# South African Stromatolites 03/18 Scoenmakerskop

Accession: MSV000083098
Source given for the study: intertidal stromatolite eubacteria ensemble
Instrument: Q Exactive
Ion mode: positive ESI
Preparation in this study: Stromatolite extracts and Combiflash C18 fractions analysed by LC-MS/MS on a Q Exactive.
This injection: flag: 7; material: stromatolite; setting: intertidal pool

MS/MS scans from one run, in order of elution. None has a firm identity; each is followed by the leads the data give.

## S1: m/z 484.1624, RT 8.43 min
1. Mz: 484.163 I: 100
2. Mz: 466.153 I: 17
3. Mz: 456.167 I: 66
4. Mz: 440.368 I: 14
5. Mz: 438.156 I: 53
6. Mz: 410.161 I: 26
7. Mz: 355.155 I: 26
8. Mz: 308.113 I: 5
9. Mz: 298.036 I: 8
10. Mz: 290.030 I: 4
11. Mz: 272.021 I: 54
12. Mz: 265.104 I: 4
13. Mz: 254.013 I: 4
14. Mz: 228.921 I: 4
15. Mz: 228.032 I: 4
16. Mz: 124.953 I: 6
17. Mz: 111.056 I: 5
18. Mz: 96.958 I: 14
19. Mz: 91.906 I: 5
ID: Ion formula probably C26H22N5O5+.
Peaks:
- 111.056: C5H7N2O+
- 355.155: C22H19N4O+
- 410.161: C24H20N5O2+ (C2H2O3 lost)
- 438.156: C25H20N5O3+ (CH2O2 lost)
- 456.167: C25H22N5O4+ (CO lost)
- 466.153: C26H20N5O4+ (H2O lost)
- 484.163: precursor

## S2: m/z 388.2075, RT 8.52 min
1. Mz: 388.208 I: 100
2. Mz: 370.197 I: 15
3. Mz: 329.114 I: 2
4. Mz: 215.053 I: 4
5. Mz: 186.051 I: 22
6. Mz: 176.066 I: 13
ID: Losses from the precursor: H2O to 370.197. Formula candidates: C19H35NO3PS+ 0.43. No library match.

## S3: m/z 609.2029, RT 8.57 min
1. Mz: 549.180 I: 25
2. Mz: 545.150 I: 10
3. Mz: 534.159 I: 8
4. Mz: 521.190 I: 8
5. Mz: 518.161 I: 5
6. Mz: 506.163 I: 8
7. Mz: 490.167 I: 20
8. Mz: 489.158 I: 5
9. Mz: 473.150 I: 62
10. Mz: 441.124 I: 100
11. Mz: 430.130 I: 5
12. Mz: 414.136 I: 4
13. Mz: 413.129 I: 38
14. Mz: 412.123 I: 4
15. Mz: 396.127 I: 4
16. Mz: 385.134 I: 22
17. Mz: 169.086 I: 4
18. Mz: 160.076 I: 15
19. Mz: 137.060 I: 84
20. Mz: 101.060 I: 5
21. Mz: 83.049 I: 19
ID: [M+H]+ of C38H28N2O6; a weak lead is COC(c1ccc(O)cc1)C1(OC)C(=O)C(=C2C(=O)C(=Cc3ccc(O)cc3)c3[nH]c4ccccc4c32)c2c1[nH]c1ccccc21 or something close to it.
Ranked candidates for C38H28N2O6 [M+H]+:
- COC(c1ccc(O)cc1)C1(OC)C(=O)C(=C2C(=O)C(=Cc3ccc(O)cc3)c3[nH]c4ccccc4c32)c2c1[nH]c1ccccc21 0.30
- not listed 0.70
Peaks:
- 83.049: C5H7O+
- 101.060: C5H9O2+
- 137.060: C8H9O2+
- 160.076: C10H10NO+
- 169.086: C9H13O3+
- 385.134: C27H17N2O+
- 413.129: C28H17N2O2+
- 430.130: C25H20NO6+
- 441.124: C29H17N2O3+
- 473.150: C30H21N2O4+
- 490.167: C31H24NO5+
- 518.161: C32H24NO6+ (C6H5N lost)
- 545.150: C36H21N2O4+ (C2H8O2 lost)
- 549.180: C36H25N2O4+ (C2H4O2 lost)

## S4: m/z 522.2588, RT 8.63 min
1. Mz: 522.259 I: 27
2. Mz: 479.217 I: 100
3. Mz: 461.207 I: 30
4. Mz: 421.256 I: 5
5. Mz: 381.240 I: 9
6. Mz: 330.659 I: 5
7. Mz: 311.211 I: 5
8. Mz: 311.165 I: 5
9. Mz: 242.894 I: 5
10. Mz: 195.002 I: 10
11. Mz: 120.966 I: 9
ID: Tentatively the lipid LPE 20:5 (C25H42NO7P, [M+Na]+).
Peaks:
- 195.002: C3H9NaO6P+
- 381.240: C23H34NaO3+
- 461.207: C23H35NaO6P+ (C2H7NO lost)
- 479.217: C23H37NaO7P+ (C2H5N lost)
- 522.259: precursor

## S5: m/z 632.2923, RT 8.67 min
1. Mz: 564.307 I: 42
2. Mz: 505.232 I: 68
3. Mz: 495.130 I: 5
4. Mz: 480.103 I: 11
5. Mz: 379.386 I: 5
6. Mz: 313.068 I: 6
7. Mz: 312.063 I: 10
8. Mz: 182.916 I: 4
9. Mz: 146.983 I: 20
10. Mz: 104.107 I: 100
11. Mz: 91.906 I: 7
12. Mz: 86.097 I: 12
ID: Fragments with one fitting formula: 104.107 C5H14NO+, 86.097 C5H12N+. Often a marker: 104.107 (choline); isomers are possible. No confident formula. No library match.

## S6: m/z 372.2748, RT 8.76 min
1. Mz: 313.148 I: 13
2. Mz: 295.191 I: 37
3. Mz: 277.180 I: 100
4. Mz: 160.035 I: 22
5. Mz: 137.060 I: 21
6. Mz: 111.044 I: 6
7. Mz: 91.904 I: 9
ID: Ion formula probably C20H38NO5+.
Peaks:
- 111.044: C6H7O2+
- 137.060: C8H9O2+
- 277.180: C17H25O3+ (C3H13NO2 lost)
- 295.191: C17H27O4+ (C3H11NO lost)

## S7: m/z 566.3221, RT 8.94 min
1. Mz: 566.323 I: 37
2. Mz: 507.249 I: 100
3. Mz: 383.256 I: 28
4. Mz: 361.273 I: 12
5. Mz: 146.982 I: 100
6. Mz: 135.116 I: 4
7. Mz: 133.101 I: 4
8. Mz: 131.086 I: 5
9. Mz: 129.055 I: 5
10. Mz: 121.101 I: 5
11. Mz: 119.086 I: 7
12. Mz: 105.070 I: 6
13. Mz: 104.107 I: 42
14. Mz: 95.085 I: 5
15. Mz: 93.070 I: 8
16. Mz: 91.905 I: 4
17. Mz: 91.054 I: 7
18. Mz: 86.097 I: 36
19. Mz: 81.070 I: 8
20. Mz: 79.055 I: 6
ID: C28H50NNaO7P+; most likely C28H50NO7P as [M+Na]+. No structure assigned. Likely class: Glycerophospholipids.
Peaks:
- 79.055: C6H7+
- 81.070: C6H9+
- 86.097: C5H12N+
- 91.054: C7H7+
- 93.070: C7H9+
- 95.085: C7H11+
- 104.107: C5H14NO+
- 105.070: C8H9+
- 119.086: C9H11+
- 121.101: C9H13+
- 129.055: C6H9O3+
- 131.086: C10H11+
- 133.101: C10H13+
- 135.116: C10H15+
- 146.982: C2H5NaO4P+
- 507.249: C25H41NaO7P+ (C3H9N lost)
- 566.323: precursor

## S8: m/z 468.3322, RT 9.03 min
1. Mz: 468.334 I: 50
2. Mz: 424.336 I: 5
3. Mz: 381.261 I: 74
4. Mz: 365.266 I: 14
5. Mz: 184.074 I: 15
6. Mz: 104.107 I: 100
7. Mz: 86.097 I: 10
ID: Fragments with one fitting formula: 104.107 C5H14NO+, 86.097 C5H12N+. Often a marker: 104.107 (choline); isomers are possible. No confident formula. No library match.

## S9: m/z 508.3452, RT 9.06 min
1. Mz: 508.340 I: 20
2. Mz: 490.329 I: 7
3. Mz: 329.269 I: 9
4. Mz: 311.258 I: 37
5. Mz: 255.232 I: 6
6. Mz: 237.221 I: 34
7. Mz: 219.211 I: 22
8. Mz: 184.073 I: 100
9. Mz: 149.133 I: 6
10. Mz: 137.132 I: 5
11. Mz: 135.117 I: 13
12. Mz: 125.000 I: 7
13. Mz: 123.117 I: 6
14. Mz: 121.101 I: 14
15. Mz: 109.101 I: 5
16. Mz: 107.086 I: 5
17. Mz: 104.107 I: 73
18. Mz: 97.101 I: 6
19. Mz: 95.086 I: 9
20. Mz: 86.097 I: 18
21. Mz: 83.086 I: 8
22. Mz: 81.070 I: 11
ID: Fragments with one fitting formula: 149.133 C11H17+, 135.117 C10H15+, 123.117 C9H15+, 121.101 C9H13+, 109.101 C8H13+, 104.107 C5H14NO+, 97.101 C7H13+, 95.086 C7H11+, 86.097 C5H12N+, 83.086 C6H11+, 81.070 C6H9+. Often a marker: 104.107 (choline); isomers are possible. Formula candidates: C29H50NO4S+ 0.42. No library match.

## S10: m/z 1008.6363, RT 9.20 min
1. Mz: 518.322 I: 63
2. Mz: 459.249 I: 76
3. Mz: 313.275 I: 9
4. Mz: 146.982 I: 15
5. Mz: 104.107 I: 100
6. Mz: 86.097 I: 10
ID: Fragments with one fitting formula: 104.107 C5H14NO+, 86.097 C5H12N+. Often a marker: 104.107 (choline); isomers are possible. No confident formula. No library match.

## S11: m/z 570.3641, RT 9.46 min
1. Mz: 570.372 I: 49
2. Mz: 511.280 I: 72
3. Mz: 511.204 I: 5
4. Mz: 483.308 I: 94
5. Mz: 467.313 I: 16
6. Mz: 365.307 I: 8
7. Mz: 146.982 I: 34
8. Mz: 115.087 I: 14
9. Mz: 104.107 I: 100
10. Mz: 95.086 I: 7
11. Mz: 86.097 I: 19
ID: Fragments with one fitting formula: 115.087 C5H11N2O+, 104.107 C5H14NO+, 95.086 C7H11+, 86.097 C5H12N+. Often a marker: 104.107 (choline); isomers are possible. No confident formula. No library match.

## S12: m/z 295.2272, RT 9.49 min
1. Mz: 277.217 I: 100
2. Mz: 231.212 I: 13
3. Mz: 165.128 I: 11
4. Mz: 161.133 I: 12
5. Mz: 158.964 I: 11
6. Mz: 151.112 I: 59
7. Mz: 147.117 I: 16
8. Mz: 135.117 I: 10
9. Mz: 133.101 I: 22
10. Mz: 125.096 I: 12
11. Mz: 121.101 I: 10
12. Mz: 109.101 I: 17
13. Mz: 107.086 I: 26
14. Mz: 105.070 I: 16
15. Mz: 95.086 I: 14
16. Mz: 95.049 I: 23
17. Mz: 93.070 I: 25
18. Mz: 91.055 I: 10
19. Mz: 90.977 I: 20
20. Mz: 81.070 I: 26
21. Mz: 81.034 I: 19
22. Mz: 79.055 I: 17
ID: C18H31O3+; most likely C18H30O3 as [M+H]+. No structure assigned. Likely class: Fatty Acyls.
Peaks:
- 79.055: C6H7+
- 81.034: C5H5O+
- 81.070: C6H9+
- 91.055: C7H7+
- 93.070: C7H9+
- 95.049: C6H7O+
- 95.086: C7H11+
- 105.070: C8H9+
- 107.086: C8H11+
- 109.101: C8H13+
- 121.101: C9H13+
- 125.096: C8H13O+
- 133.101: C10H13+
- 135.117: C10H15+
- 147.117: C11H15+
- 151.112: C10H15O+
- 161.133: C12H17+
- 165.128: C11H17O+
- 231.212: C17H27+ (CH2O2 + H2O lost)
- 277.217: C18H29O2+ (H2O lost)

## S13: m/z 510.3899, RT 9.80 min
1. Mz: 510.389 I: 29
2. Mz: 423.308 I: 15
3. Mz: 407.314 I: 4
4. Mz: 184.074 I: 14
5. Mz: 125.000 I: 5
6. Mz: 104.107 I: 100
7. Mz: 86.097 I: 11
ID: Likely the lipid LPC O-18:0 (C26H56NO6P, [M+H]+).
Peaks:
- 86.097: C5H12N+
- 104.107: C5H14NO+
- 125.000: C2H6O4P+
- 184.074: C5H15NO4P+
- 510.389: precursor

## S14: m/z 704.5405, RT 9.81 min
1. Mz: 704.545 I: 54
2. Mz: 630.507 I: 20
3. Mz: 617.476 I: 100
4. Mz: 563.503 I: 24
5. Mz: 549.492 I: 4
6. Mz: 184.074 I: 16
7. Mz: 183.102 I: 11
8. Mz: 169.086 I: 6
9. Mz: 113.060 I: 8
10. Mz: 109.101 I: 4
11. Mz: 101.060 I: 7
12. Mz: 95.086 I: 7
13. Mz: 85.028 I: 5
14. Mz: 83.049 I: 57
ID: Fragments with one fitting formula: 113.060 C6H9O2+, 101.060 C5H9O2+, 95.086 C7H11+, 83.049 C5H7O+. Formula candidates: C35H75N3NaO9+ 0.35. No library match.

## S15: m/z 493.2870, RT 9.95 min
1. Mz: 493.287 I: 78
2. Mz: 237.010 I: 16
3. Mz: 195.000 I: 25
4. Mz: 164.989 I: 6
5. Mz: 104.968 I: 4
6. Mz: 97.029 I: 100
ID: Fragments with one fitting formula: 97.029 C5H5O2+. Formula candidates: C21H41N4O9+ 0.29. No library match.

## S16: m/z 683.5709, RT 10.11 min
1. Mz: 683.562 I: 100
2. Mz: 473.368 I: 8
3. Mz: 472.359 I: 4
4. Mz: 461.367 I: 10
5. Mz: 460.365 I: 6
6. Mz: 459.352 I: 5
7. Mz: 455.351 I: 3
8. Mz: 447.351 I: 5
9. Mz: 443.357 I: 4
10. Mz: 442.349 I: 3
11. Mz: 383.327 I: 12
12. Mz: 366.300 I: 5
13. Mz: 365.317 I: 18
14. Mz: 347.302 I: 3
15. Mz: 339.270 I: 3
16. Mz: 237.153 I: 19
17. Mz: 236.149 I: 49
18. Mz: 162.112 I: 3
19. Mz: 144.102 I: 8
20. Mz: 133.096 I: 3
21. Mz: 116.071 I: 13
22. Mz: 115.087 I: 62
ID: Fragments with one fitting formula: 144.102 C7H14NO2+, 116.071 C5H10NO2+, 115.087 C5H11N2O+. No confident formula. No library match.

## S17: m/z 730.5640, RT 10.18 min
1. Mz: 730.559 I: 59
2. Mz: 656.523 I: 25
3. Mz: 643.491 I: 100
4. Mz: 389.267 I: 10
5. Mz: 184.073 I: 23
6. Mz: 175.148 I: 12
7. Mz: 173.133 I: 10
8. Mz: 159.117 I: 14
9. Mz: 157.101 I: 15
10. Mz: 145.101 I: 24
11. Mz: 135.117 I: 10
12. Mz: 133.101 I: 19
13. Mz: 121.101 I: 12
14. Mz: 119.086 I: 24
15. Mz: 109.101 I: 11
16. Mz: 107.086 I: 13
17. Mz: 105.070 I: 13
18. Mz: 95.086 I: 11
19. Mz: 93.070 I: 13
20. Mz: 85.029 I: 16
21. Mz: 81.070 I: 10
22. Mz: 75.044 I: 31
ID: Fragments with one fitting formula: 173.133 C13H17+, 159.117 C12H15+, 157.101 C12H13+, 145.101 C11H13+, 135.117 C10H15+, 133.101 C10H13+, 121.101 C9H13+, 119.086 C9H11+, 109.101 C8H13+, 107.086 C8H11+, 105.070 C8H9+, 95.086 C7H11+, 93.070 C7H9+, 85.029 C4H5O2+, 81.070 C6H9+, 75.044 C3H7O2+. No confident formula. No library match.

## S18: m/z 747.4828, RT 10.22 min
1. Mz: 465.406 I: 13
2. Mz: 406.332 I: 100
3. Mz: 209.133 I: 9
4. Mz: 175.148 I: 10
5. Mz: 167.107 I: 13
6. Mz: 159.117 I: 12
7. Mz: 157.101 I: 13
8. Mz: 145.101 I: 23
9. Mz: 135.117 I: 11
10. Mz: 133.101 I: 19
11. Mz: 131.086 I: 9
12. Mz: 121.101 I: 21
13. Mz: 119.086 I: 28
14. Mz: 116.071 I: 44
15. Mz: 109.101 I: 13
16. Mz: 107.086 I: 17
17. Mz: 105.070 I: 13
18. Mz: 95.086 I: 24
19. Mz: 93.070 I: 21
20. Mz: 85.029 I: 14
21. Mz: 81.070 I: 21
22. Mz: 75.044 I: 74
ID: Ion formula probably C46H67O8+.
Peaks:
- 75.044: C3H7O2+
- 81.070: C6H9+
- 85.029: C4H5O2+
- 93.070: C7H9+
- 95.086: C7H11+
- 105.070: C8H9+
- 107.086: C8H11+
- 109.101: C8H13+
- 119.086: C9H11+
- 121.101: C9H13+
- 131.086: C10H11+
- 133.101: C10H13+
- 135.117: C10H15+
- 145.101: C11H13+
- 157.101: C12H13+
- 159.117: C12H15+
- 167.107: C10H15O2+
- 175.148: C13H19+
- 209.133: C16H17+

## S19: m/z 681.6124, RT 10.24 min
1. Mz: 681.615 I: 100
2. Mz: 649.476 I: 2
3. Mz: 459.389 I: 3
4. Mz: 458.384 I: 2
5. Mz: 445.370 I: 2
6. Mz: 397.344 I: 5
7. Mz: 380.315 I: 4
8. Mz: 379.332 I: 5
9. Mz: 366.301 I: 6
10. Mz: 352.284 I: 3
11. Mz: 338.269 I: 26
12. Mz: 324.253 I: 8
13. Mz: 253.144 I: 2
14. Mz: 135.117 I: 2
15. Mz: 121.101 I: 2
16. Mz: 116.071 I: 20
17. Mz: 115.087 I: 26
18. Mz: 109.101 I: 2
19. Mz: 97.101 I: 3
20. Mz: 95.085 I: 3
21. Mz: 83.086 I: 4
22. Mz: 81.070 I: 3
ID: C41H81N2O5+; most likely C41H80N2O5 as [M+H]+. No structure assigned.
Ranked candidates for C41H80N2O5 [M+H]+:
- CCCCCCCCCCCCCCCCCCC(=O)OC(CCCCCCCC)CCCCCCCC(=O)NC(CCCN)C(=O)O 0.04
- CCCCCCCCCCCCCCCCCCCCC(=O)OC(CCCCCCC)CCCCCCC(=O)NC(CCCN)C(=O)O 0.03
- CCCCCCCCCCCCCCCCCC(=O)OC(CCCCCCCCC)CCCCCCCC(=O)NC(CCCN)C(=O)O 0.03
- not listed 0.90
Peaks:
- 81.070: C6H9+
- 83.086: C6H11+
- 95.085: C7H11+
- 97.101: C7H13+
- 109.101: C8H13+
- 115.087: C5H11N2O+
- 116.071: C5H10NO2+
- 121.101: C9H13+
- 135.117: C10H15+
- 253.144: C14H21O4+
- 324.253: C19H34NO3+
- 338.269: C20H36NO3+
- 352.284: C21H38NO3+
- 366.301: C22H40NO3+
- 379.332: C23H43N2O2+
- 397.344: C23H45N2O3+
- 458.384: C26H52NO5+
- 681.615: precursor

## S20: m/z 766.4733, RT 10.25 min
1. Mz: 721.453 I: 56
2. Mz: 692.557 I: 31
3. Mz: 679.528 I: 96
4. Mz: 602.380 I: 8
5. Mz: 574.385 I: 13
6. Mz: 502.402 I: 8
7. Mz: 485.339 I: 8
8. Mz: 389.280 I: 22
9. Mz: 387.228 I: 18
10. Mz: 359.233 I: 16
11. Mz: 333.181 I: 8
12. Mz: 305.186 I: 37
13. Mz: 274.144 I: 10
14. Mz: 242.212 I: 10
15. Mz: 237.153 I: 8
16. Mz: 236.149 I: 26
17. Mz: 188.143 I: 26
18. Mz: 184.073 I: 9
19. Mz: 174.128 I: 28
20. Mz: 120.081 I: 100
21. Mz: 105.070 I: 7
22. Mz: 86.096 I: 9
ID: Losses from the precursor: CH3NO to 721.453. Fragments with one fitting formula: 174.128 C12H16N+, 120.081 C8H10N+, 105.070 C8H9+, 86.096 C5H12N+. Often a marker: 120.081 (phenylalanine immonium); isomers are possible. No confident formula. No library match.

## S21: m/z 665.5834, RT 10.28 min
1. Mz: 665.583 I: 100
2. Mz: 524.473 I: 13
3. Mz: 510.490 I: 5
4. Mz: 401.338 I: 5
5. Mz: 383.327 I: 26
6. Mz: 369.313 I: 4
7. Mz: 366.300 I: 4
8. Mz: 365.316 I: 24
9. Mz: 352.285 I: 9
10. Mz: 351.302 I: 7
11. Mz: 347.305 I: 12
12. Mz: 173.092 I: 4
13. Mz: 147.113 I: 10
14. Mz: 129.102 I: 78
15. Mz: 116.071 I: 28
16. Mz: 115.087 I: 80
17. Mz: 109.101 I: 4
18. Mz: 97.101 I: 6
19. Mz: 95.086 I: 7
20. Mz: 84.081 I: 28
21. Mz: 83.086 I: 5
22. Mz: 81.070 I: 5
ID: C40H77N2O5+; most likely C40H76N2O5 as [M+H]+. No structure assigned. Likely class: Carboxylic acids and derivatives.
Ranked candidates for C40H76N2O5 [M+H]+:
- CCCCCCCCC=CCCCCCCCC(=O)OC(CCCCCCCC)CCCCCCCC(=O)NC(CCCN)C(=O)O 0.07
- CCCCCCCCCCCCCC(CC(=O)NC(CCCN)C(=O)O)OC(=O)CCCCCCCCCC1CC1CCCCCC 0.06
- CCCCCCCCC=CCCCCCCCC(=O)OC(CCCCCCCCCCCCCC)CC(=O)NC(CCCN)C(=O)O (in silico) 0.06
- not listed 0.81
Peaks:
- 81.070: C6H9+
- 83.086: C6H11+
- 84.081: C5H10N+
- 95.086: C7H11+
- 97.101: C7H13+
- 109.101: C8H13+
- 115.087: C5H11N2O+
- 116.071: C5H10NO2+
- 129.102: C6H13N2O+
- 147.113: C6H15N2O2+
- 173.092: C7H13N2O3+
- 347.305: C22H39N2O+
- 351.302: C21H39N2O2+
- 352.285: C21H38NO3+
- 365.316: C22H41N2O2+
- 366.300: C22H40NO3+
- 369.313: C21H41N2O3+
- 383.327: C22H43N2O3+
- 401.338: C22H45N2O4+
- 510.490: C32H64NO3+
- 665.583: precursor

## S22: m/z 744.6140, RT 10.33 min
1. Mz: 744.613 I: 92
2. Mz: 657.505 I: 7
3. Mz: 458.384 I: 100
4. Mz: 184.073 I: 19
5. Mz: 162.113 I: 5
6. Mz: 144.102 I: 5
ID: Formula candidates: C46H82NO6+ 0.83. Under C46H82NO6+: fragments: 458.384 C26H52NO5+, 162.113 C7H16NO3+. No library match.
